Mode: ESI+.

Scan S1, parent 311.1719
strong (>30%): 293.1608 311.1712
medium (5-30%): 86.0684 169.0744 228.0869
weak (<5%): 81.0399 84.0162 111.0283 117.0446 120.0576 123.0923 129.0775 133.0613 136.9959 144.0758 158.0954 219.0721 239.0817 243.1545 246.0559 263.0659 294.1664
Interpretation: Tentative composition C14H23N4O4+. Retention 2.6 min.
Peak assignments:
  117.0446 C7H5N2+
  123.0923 C7H11N2+
  129.0775 C4H9N4O+
  133.0613 C4H9N2O3+
  144.0758 C5H10N3O2+
  158.0954 C11H12N+
  293.1608 C14H21N4O3+ loss of H2O
  311.1712 precursor

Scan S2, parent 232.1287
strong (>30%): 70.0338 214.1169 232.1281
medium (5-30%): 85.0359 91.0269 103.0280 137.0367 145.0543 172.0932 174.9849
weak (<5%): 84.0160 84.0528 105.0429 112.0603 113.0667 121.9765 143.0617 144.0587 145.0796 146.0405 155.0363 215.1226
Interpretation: Mass differences fit H2O to 214.1169. No formula scored well. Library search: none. Retention 2.7 min.

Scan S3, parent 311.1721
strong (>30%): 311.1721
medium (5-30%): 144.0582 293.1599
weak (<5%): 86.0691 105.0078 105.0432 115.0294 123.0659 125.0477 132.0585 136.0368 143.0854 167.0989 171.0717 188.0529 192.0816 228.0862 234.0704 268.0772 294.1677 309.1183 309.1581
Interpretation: Mass differences fit H2O to 293.1599. Low-mass fragments fit 143.0854 C11H11+. No formula scored well. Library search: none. Retention 2.8 min.

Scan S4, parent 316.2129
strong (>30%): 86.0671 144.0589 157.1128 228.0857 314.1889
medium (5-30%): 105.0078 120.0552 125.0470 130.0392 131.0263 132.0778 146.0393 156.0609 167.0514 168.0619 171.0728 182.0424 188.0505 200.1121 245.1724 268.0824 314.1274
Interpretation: Tentative composition C16H30NO5+. This scan alone may not settle the call. Some main peaks are unassigned, so the spectrum may be mixed. Retention 2.8 min.

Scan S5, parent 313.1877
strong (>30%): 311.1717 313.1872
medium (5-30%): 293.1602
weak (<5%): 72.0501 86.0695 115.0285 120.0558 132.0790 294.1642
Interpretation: Tentative formulas, best first: C14H25N4O4+, score 0.63; C13H29O8+, score 0.14. If right, neutral C14H24N4O4, [M+H]+. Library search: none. Retention 2.8 min.

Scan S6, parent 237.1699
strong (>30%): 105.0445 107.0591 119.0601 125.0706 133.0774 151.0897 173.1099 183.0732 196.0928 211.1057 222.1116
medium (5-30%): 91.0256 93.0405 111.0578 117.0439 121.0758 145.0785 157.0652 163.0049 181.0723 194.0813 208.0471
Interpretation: Low-mass fragments fit 121.0758 C7H9N2+, 119.0601 C7H7N2+, 105.0445 C6H5N2+. No formula scored well. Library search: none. Retention 3.0 min.

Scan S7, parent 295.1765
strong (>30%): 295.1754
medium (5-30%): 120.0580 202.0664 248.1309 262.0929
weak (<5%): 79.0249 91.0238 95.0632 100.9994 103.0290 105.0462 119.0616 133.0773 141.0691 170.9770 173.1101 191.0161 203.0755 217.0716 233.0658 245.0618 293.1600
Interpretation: Low-mass fragments fit 141.0691 C11H9+. No formula scored well. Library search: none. Retention 3.1 min.

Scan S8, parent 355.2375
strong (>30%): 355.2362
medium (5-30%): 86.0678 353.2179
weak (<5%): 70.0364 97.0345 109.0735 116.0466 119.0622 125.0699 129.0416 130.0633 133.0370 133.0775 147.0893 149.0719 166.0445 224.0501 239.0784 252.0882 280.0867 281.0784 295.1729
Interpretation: No formula scored well. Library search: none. Retention 3.1 min.

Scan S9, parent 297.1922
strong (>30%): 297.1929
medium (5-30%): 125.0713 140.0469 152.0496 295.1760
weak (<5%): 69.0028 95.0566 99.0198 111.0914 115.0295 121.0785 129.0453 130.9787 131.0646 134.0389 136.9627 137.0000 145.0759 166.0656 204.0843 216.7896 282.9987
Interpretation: Low-mass fragments fit 145.0759 C9H9N2+, 125.0713 C6H9N2O+, 111.0914 C6H11N2+. Tentative formulas, best first: C14H25N4O3+, score 0.16. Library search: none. Retention 3.2 min.

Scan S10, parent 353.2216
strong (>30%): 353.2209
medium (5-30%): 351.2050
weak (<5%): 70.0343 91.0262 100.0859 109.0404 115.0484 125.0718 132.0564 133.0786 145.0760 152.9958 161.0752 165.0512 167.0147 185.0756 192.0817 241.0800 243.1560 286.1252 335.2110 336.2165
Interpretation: Mass differences fit H2O to 335.2110. Low-mass fragments fit 145.0760 C9H9N2+, 125.0718 C6H9N2O+. No formula scored well. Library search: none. Retention 3.2 min.

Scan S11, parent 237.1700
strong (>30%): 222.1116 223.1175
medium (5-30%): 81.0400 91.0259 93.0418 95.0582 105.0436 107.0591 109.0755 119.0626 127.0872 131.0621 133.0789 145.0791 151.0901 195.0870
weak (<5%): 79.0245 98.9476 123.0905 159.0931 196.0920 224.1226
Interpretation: Low-mass fragments fit 127.0872 C6H11N2O+, 109.0755 C6H9N2+. No formula scored well. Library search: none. Retention 3.3 min.

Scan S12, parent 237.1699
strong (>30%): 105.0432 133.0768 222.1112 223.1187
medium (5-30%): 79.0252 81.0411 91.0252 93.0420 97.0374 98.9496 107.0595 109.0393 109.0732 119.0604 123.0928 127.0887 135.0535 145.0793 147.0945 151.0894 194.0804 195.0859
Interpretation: Low-mass fragments fit 119.0604 C7H7N2+, 109.0393 C5H5N2O+. No formula scored well. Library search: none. Retention 3.3 min.

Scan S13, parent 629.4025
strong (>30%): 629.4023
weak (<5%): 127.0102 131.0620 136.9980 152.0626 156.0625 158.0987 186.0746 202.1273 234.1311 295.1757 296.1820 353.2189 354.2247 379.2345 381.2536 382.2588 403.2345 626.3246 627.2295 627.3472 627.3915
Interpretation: No formula scored well. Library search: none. Retention 3.4 min.

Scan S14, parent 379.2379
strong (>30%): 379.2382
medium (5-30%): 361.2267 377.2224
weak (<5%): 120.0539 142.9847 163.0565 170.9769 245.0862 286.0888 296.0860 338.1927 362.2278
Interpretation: Mass differences fit H2O to 361.2267. Tentative formulas, best first: C24H31N2O2+, score 0.80. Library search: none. Retention 3.5 min.

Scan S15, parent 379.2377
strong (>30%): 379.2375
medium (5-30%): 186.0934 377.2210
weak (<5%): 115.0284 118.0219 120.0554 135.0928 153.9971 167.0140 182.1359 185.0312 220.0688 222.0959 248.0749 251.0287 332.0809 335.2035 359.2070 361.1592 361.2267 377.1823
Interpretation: Mass differences fit H2O to 361.2267. Low-mass fragments fit 120.0554 C6H6N3+. No formula scored well. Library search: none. Retention 3.6 min.

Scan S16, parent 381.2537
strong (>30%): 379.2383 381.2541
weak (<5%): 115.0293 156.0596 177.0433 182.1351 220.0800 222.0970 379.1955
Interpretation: Tentative composition C24H33N2O2+. This scan alone may not settle the call. Retention 3.6 min.

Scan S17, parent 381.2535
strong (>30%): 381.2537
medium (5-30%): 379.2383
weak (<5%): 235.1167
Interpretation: Tentative composition C24H33N2O2+. This scan alone may not settle the call. Retention 3.7 min.

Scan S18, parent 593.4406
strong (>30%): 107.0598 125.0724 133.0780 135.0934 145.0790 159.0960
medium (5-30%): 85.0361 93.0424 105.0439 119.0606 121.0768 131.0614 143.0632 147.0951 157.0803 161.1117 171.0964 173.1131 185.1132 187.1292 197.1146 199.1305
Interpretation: Low-mass fragments fit 119.0606 C7H7N2+, 107.0598 C6H7N2+, 105.0439 C6H5N2+. No formula scored well. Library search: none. Retention 3.8 min.

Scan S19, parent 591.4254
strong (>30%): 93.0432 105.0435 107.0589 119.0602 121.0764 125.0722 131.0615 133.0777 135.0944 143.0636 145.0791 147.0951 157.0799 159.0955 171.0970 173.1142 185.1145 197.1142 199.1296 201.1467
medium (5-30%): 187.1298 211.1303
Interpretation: Low-mass fragments fit 121.0764 C7H9N2+, 119.0602 C7H7N2+. No formula scored well. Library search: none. Retention 3.8 min.

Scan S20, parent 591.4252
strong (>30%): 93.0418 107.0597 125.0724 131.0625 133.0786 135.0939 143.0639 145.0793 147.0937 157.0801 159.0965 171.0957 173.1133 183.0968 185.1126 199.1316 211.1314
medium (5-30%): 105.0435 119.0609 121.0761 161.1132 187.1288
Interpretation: Low-mass fragments fit 121.0761 C7H9N2+, 107.0597 C6H7N2+. No formula scored well. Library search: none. Retention 3.9 min.

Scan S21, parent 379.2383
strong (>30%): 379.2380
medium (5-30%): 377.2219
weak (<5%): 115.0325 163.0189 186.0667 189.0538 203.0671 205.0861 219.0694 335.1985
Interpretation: Tentative composition C24H31N2O2+. Retention 3.9 min.

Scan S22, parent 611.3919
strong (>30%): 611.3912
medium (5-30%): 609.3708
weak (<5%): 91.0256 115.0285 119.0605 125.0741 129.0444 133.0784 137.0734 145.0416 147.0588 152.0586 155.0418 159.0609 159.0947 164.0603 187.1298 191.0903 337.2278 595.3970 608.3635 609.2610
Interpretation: Low-mass fragments fit 129.0444 C8H5N2+, 119.0605 C7H7N2+. No formula scored well. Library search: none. Retention 4.0 min.

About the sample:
Species: Macrotyphula juncae
MS platform: impact HD
Extract: methanol
Setting: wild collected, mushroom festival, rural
Material: mushroom fruiting body tissue
Study: Mount Pisgah Mushrooms 2019 Samples
Tags: Mushrooms, Mount Pisgah
